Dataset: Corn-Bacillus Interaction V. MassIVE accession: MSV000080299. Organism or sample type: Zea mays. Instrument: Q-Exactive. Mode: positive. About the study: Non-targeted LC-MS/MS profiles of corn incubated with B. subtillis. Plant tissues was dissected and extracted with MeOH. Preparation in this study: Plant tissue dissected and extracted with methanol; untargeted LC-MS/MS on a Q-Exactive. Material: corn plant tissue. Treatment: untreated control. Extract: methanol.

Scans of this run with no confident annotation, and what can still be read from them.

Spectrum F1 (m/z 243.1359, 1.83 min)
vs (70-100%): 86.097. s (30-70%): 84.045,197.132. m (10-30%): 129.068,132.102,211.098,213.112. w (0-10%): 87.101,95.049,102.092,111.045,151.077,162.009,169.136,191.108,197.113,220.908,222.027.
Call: Ion C11H19N2O4+, likely [M+H]+ of C11H18N2O4; structure open. (p = 0.80).
Annotated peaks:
132.102: C6H14NO2+
102.092: C5H12NO+
86.097: C5H12N+
84.045: C4H6NO+
Chance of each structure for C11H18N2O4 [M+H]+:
3-(5-butan-2-yl-3,6-dioxopiperazin-2-yl)propanoic acid, CCC(C)C1NC(=O)C(CCC(=O)O)NC1=O: 5%
PyroglutamylIsoleucine, CCC(C)C(NC(=O)C1CCC(=O)N1)C(=O)O: 5%
Pyroglutamylleucine, CC(C)CC(NC(=O)C1CCC(=O)N1)C(=O)O: 5%
none of these: 85%

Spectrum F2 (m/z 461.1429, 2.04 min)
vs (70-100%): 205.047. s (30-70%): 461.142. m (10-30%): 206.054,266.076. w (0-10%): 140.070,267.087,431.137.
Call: Ion C21H26NaO10+, likely [M+Na]+ of C21H26O10; structure open. (p = 0.88).
Annotated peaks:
461.142: precursor
267.087: C13H15O6+
266.076: C11H15NaO6+•
205.047: C9H10NaO4+
Chance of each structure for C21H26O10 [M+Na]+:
COc1cc(C(=O)C(CO)Oc2c(OC)cc(C(O)C(O)CO)cc2OC)ccc1O (in silico): 23%
none of these: 77%

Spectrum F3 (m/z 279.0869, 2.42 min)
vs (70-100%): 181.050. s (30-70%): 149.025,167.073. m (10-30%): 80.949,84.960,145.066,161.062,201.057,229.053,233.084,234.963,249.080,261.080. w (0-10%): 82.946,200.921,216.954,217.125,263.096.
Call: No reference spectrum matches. Formula: undetermined.

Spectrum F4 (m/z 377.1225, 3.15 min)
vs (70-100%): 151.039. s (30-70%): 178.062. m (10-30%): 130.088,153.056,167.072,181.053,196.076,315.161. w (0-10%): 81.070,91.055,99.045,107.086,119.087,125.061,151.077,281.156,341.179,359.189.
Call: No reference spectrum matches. Formula: undetermined. Fragments with one fitting formula: 107.086 C8H11+, 99.045 C5H7O2+, 91.055 C7H7+, 81.070 C6H9+.

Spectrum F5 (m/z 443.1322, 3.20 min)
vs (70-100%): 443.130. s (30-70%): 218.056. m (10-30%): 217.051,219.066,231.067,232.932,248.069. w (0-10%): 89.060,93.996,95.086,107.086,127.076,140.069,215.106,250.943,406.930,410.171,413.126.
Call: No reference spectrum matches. Formula: undetermined. Fragments with one fitting formula: 127.076 C7H11O2+, 89.060 C4H9O2+.

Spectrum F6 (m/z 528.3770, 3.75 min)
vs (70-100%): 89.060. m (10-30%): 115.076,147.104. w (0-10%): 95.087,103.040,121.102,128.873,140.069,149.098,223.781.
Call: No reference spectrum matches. Formula: undetermined. Fragments with one fitting formula: 115.076 C6H11O2+, 103.040 C4H7O3+, 89.060 C4H9O2+.

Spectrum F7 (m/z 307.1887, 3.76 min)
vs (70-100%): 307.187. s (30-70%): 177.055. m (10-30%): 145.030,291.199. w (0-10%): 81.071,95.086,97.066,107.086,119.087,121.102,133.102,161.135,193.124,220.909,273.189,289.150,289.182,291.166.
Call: Ion formula probably C16H28NaO4+. This scan alone may not settle the call.

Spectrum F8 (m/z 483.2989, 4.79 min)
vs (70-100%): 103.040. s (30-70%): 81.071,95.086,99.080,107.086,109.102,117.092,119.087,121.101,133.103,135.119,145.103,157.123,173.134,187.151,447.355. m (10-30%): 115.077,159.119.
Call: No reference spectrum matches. Formula: undetermined. Fragments with one fitting formula: 157.123 C9H17O2+, 121.101 C9H13+, 107.086 C8H11+, 95.086 C7H11+.

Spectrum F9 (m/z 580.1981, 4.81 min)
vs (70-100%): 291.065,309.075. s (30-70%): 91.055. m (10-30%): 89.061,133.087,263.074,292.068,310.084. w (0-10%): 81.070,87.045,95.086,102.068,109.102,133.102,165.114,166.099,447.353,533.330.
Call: [M+NH4]+ of C34H26O8; a weak lead is Ganbajunin E, O=C(Cc1ccccc1)Oc1c(O)c(-c2ccc(O)cc2)c(OC(=O)Cc2ccccc2)c(O)c1-c1ccc(O)cc1 or something close to it. (p = 0.51).
Annotated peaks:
310.084: C18H14O5+•
309.075: C18H13O5+
291.065: C18H11O4+
133.102: C10H13+
109.102: C8H13+
95.086: C7H11+
91.055: C7H7+
87.045: C4H7O2+
81.070: C6H9+
Chance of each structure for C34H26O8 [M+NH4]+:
Vialinin A, O=C(Cc1ccccc1)Oc1c(OC(=O)Cc2ccccc2)c(-c2ccc(O)cc2)c(O)c(O)c1-c1ccc(O)cc1: 23%
Ganbajunin E, O=C(Cc1ccccc1)Oc1c(O)c(-c2ccc(O)cc2)c(OC(=O)Cc2ccccc2)c(O)c1-c1ccc(O)cc1: 18%
O=C(Cc1ccccc1)Oc1c(O)c(-c2ccc(O)cc2)c(O)c(OC(=O)Cc2ccccc2)c1-c1ccc(O)cc1: 6%
none of these: 53%

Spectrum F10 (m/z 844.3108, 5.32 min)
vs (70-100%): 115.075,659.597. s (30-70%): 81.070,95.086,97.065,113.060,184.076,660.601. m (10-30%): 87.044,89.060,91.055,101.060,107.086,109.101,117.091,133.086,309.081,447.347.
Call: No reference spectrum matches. Formula: undetermined. Fragments with one fitting formula: 133.086 C6H13O3+, 117.091 C6H13O2+, 115.075 C6H11O2+, 113.060 C6H9O2+, 109.101 C8H13+, 107.086 C8H11+, 101.060 C5H9O2+, 97.065 C6H9O+, 95.086 C7H11+, 89.060 C4H9O2+, 87.044 C4H7O2+, 81.070 C6H9+.

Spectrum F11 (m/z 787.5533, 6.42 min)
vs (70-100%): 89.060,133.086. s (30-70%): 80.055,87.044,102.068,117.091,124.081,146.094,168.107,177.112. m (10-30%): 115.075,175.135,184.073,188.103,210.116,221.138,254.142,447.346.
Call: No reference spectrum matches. Formula: undetermined. Fragments with one fitting formula: 133.086 C6H13O3+, 117.091 C6H13O2+, 115.075 C6H11O2+, 89.060 C4H9O2+, 87.044 C4H7O2+.

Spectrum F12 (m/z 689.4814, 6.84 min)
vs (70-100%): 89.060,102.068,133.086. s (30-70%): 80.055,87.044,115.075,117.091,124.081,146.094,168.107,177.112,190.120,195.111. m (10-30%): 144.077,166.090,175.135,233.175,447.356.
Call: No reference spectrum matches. Formula: undetermined. Fragments with one fitting formula: 133.086 C6H13O3+, 117.091 C6H13O2+, 115.075 C6H11O2+, 89.060 C4H9O2+, 87.044 C4H7O2+.

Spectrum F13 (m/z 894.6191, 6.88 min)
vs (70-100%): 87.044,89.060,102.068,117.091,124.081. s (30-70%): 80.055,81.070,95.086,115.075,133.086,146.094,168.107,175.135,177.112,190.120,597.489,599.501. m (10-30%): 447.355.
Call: Ion formula probably C48H90NNaO10P+. This ion alone may not settle the call. (p = 0.51).
Annotated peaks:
190.120: C10H17NNaO+
175.135: C12H17N+•
146.094: C8H13NNa+
117.091: C6H13O2+
115.075: C6H11O2+
95.086: C7H11+
87.044: C4H7O2+
81.070: C6H9+
